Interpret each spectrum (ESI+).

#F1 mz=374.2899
74.0968 51 C4H12N+
81.0704 29 C6H9+
93.0704 20 C7H9+
95.0494 38 C6H7O+
95.0859 31 C7H11+
107.0860 16 C8H11+
109.1016 26 C8H13+
121.1016 16 C9H13+
123.1173 15 C9H15+
126.1280 89 C8H16N+
147.1172 16 C11H15+
151.0767 22
168.1391 27 C10H18NO+
259.2071 27
276.2323 47 C18H30NO+ (C2H10O4 lost)
277.2178 33
294.2438 100 C18H32NO2+ (C2H8O3 lost)
296.2499 16
321.2431 26 C20H33O3+ (2 H2O + NH3 lost)
332.2174 82
336.2240 18
374.2878 16 C20H40NO5+ (precursor)
-> Ion formula probably C20H40NO5+. tR 10.7 min.

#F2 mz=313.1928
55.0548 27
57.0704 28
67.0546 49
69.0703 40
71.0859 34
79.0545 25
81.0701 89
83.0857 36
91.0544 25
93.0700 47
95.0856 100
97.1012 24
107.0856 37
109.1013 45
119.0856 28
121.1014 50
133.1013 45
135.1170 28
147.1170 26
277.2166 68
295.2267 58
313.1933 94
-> Precursor loses HCl to 277.2166. By mass alone: 147.1170 C11H15+, 135.1170 C10H15+, 133.1013 C10H13+, 121.1014 C9H13+, 119.0856 C9H11+, 109.1013 C8H13+, 107.0856 C8H11+, 97.1012 C7H13+, 95.0856 C7H11+, 93.0700 C7H9+, 91.0544 C7H7+, 83.0857 C6H11+, 81.0701 C6H9+, 79.0545 C6H7+, 71.0859 C5H11+, 69.0703 C5H9+, 67.0546 C5H7+, 57.0704 C4H9+, 55.0548 C4H7+. tR 10.7 min.

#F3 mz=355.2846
67.0546 55 C5H7+
69.0703 29 C5H9+
81.0701 100 C6H9+
83.0858 32 C6H11+
93.0700 24 C7H9+
95.0856 97 C7H11+
97.1013 25 C7H13+
107.0856 24 C8H11+
109.1013 67 C8H13+
119.0857 19 C9H11+
121.1013 46 C9H13+
123.1169 40 C9H15+
133.1013 28 C10H13+
135.1169 27 C10H15+
147.1169 21 C11H15+
149.1327 25 C11H17+
161.1326 33 C12H17+ (C9H22O4 lost)
163.1483 27 C12H19+ (C9H20O4 lost)
175.1483 24 C13H19+ (C8H20O4 lost)
245.2267 85 C18H29+ (C3H10O4 lost)
263.2373 85 C18H31O+ (C3H8O3 lost)
337.2740 47 C21H37O3+ (H2O lost)
-> Ion C21H39O4+, likely [M+H]+ of C21H38O4; structure open. tR 10.7 min.

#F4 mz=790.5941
57.0340 8 C3H5O+
59.0497 100 C3H7O+
115.0755 5 C6H11O2+
117.0911 32 C6H13O2+
175.1331 11 C9H19O3+
337.2750 6 C21H37O3+
-> [M+NH4]+ of C39H80O14, probably CC(O)COC(C)COC(C)COC(C)COC(C)COC(C)COC(C)COC(C)COC(C)COC(C)COC(C)COC(C)COC(C)CO. tR 10.7 min.
Ranked candidates for C39H80O14 [M+NH4]+: CC(O)COC(C)COC(C)COC(C)COC(C)COC(C)COC(C)COC(C)COC(C)COC(C)COC(C)COC(C)COC(C)CO, p=0.77; not listed, p=0.23

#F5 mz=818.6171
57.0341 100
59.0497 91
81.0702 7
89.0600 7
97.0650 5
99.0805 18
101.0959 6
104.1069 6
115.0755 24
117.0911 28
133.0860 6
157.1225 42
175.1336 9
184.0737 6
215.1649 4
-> By mass alone: 157.1225 C9H17O2+, 133.0860 C6H13O3+, 117.0911 C6H13O2+, 115.0755 C6H11O2+, 104.1069 C5H14NO+, 101.0959 C6H13O+, 99.0805 C6H11O+, 89.0600 C4H9O2+, 81.0702 C6H9+, 59.0497 C3H7O+, 57.0341 C3H5O+. tR 10.8 min.

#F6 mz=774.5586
57.0340 100 C3H5O+
59.0497 30 C3H7O+
81.0701 5 C6H9+
89.0598 7 C4H9O2+
99.0806 16 C6H11O+
101.0962 4 C6H13O+
115.0755 18 C6H11O2+
117.0910 5 C6H13O2+
157.1225 36 C9H17O2+
-> Ion formula probably C38H80NO14+. tR 10.8 min.
Ranked candidates for C38H76O14 [M+NH4]+: C=CCOC(C)COC(C)COC(C)COC(C)COC(C)COC(C)COC(C)COC(C)COC(C)COCCOCCOCCOCCO (in silico), p=0.10; C=CCOCC(C)OCC(C)OCC(C)OCC(C)OCC(C)OCC(C)OCC(C)OCC(C)OCC(C)OCCOCCOCCOCCO (in silico), p=0.04; not listed, p=0.86

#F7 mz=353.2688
67.0546 38 C5H7+
79.0545 16 C6H7+
81.0701 57 C6H9+
93.0700 29 C7H9+
95.0856 49 C7H11+
107.0856 28 C8H11+
109.1013 35 C8H13+
121.1013 35 C9H13+
123.1169 21 C9H15+
131.0856 16 C10H11+
133.1013 15 C10H13+
135.1169 34 C10H15+
145.1013 16 C11H13+
147.1169 14 C11H15+
149.1327 27 C11H17+
159.1170 18 C12H15+ (C9H22O4 lost)
161.1327 13 C12H17+ (C9H20O4 lost)
163.1483 19 C12H19+ (C9H18O4 lost)
173.1326 21 C13H17+ (C8H20O4 lost)
243.2110 33 C18H27+ (C3H10O4 lost)
261.2216 100 C18H29O+ (C3H8O3 lost)
353.2686 23 C21H37O4+ (precursor)
-> Tentatively the lipid MG 18:3 (C21H36O4, [M+H]+). tR 10.8 min.

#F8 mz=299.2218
67.0546 27 C5H7+
69.0339 20 C4H5O+
69.0703 28 C5H9+
81.0701 49 C6H9+
83.0857 36 C6H11+
93.0700 35 C7H9+
95.0856 49 C7H11+
97.1013 28 C7H13+
107.0857 43 C8H11+ (C9H20O4 lost)
109.1013 31 C8H13+ (C9H18O4 lost)
119.0857 18 C9H11+ (C8H20O4 lost)
121.1013 50 C9H13+ (C8H18O4 lost)
133.1013 23 C10H13+ (C7H18O4 lost)
135.0806 27 C9H11O+ (C8H20O3 lost)
135.1169 38 C10H15+ (C7H16O4 lost)
147.1169 23 C11H15+ (C6H16O4 lost)
161.1326 23 C12H17+ (C5H14O4 lost)
217.1954 30 C16H25+ (CH6O4 lost)
235.2057 19 C16H27O+ (CH2O2 + H2O lost)
263.2010 100 C17H27O2+ (2 H2O lost)
281.2115 16 C17H29O3+ (H2O lost)
299.2222 90 C17H31O4+ (precursor)
-> The ion is C17H31O4+. tR 10.8 min.

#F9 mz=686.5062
57.0340 100 C3H5O+
59.0497 29 C3H7O+
81.0701 6 C6H9+
89.0599 6 C4H9O2+
99.0806 19 C6H11O+
101.0961 6 C6H13O+
115.0755 20 C6H11O2+
117.0911 6 C6H13O2+
157.1225 44 C9H17O2+
-> Ion C34H72NO12+, likely [M+NH4]+ of C34H68O12; structure open. tR 10.8 min.

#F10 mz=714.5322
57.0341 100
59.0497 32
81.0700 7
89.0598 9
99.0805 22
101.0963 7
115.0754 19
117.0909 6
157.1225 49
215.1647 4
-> Ranked ion formulas (unconfirmed): C43H72NO7+ (score 0.48, explains 88%). By mass alone: 157.1225 C9H17O2+, 117.0909 C6H13O2+, 115.0754 C6H11O2+, 101.0963 C6H13O+, 99.0805 C6H11O+, 89.0598 C4H9O2+, 81.0700 C6H9+, 59.0497 C3H7O+, 57.0341 C3H5O+. tR 10.8 min.

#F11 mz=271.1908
57.0704 100 C4H9+
67.0547 13 C5H7+
69.0703 6 C5H9+
71.0495 60 C4H7O+
71.0859 6 C5H11+
81.0701 7 C6H9+ (C9H18O4 lost)
83.0857 6 C6H11+ (C9H16O4 lost)
95.0856 10 C7H11+ (C8H16O4 lost)
97.1014 5 C7H13+ (C8H14O4 lost)
109.1013 24 C8H13+ (C7H14O4 lost)
127.1119 52 C8H15O+ (C7H12O3 lost)
217.1954 7
235.2061 5
271.1906 63 C15H27O4+ (precursor)
-> Ion formula probably C15H27O4+. tR 10.8 min.

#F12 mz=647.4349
59.0497 14 C3H7O+
61.9118 4
133.1020 6 C10H13+
289.7420 6
321.2405 8 C18H34NaO3+
337.2352 23 C18H34NaO4+
349.2407 6
400.8770 7
647.4356 100 C32H64NaO11+ (precursor)
-> Ion C32H64NaO11+, likely [M+Na]+ of C32H64O11; structure open. This ion alone may not settle the call. tR 10.9 min.

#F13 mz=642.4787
57.0340 100 C3H5O+
59.0497 36 C3H7O+
81.0701 7 C6H9+
97.0649 5 C6H9O+
99.0805 19 C6H11O+
101.0963 6 C6H13O+
115.0755 22 C6H11O2+
117.0911 7 C6H13O2+
157.1225 50 C9H17O2+
215.1644 5 C12H23O3+
339.2895 7 C21H39O3+
-> Ion C32H68NO11+, likely [M+NH4]+ of C32H64O11; structure open. tR 10.9 min.
Ranked candidates for C32H64O11 [M+NH4]+: C=COC(C)COC(C)COC(C)COC(C)COC(C)COC(C)COC(C)COC(C)COC(C)COC(C)CO, p=0.23; C=CCOC(C)COC(C)COC(C)COC(C)COC(C)COC(C)COC(C)COC(C)COC(C)COCCO (in silico), p=0.05; C=COCC(C)OCC(C)OCC(C)OCC(C)OCC(C)OCC(C)OCC(C)OCC(C)OCC(C)OCC(C)O (in silico), p=0.04; not listed, p=0.68

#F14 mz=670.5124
57.0340 100 C3H5O+
59.0497 33 C3H7O+
81.0701 7 C6H9+
99.0805 23 C6H11O+
101.0964 7 C6H13O+
115.0756 17 C6H11O2+
117.0911 7 C6H13O2+
157.1225 54 C9H17O2+
-> Ion C34H72NO11+, likely [M+NH4]+ of C34H68O11; structure open. Likely class: Organooxygen compounds. tR 10.9 min.

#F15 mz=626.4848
57.0340 100 C3H5O+
59.0497 36 C3H7O+
81.0701 8 C6H9+
97.0649 4 C6H9O+
99.0805 21 C6H11O+
101.0962 7 C6H13O+
115.0755 21 C6H11O2+
117.0911 9 C6H13O2+
157.1225 56 C9H17O2+
175.1330 5 C9H19O3+
215.1646 5 C12H23O3+
-> Ion formula probably C32H68NO10+. tR 10.9 min.
Ranked candidates for C32H64O10 [M+NH4]+: C=CCOC(C)COC(C)COC(C)COC(C)COC(C)COC(C)COC(C)COC(C)COC(C)COCC (in silico), p=0.08; C=CCOCC(C)OCC(C)OCC(C)OCC(C)OCC(C)OCC(C)OCC(C)OCC(C)OCC(C)OCC (in silico), p=0.04; not listed, p=0.88

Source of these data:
MS platform: Q Exactive
Extract: methanol-water 1:1
Method: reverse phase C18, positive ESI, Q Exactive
Material: Burger
Dataset: Burger ingredients common human diet
